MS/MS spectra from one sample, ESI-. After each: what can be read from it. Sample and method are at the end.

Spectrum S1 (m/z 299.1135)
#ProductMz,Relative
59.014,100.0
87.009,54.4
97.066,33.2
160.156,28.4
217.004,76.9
Tentative composition C14H19O7-. A better scan would help confirm this. The spectrum may be mixed. Observed at 890 s. Collision energy 30.
Peak formulas, by exact mass: 97.066 C6H9O-; 87.009 C3H3O3-; 59.014 C2H3O2-

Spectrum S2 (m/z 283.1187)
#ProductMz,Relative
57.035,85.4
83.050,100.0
Tentative composition C14H19O6-. The spectrum may be mixed. Observed at 890 s. Collision energy 30.
Peak formulas, by exact mass: 83.050 C5H7O-; 57.035 C3H5O-

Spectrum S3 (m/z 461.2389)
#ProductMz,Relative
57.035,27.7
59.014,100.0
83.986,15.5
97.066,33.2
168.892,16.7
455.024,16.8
Tentative composition C22H37O10-. Observed at 890 s. Collision energy 30.
Peak formulas, by exact mass: 97.066 C6H9O-; 83.986 C3O3-•; 59.014 C2H3O2-; 57.035 C3H5O-

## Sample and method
Species: Caenorhabditis elegans
MS platform: Thermo Orbitrap ID-X Tribrid
Study design: Lipidomics of C. elegans comparing wild type, osm-8 null mutants and osm-8; ptr-23 double mutants grown under isotonic conditions. The study asks how skin-expressed osm-8 and ptr-23 alter lysosomal lipids such as BMP.
Run details: genotype: osm-8(dr170) mutant; time: day 1 adult; medium: NGM plates with OP50, 51 mM NaCl; method: negative mode lipidomics, C18; material: whole worms (day 1 adults)
Data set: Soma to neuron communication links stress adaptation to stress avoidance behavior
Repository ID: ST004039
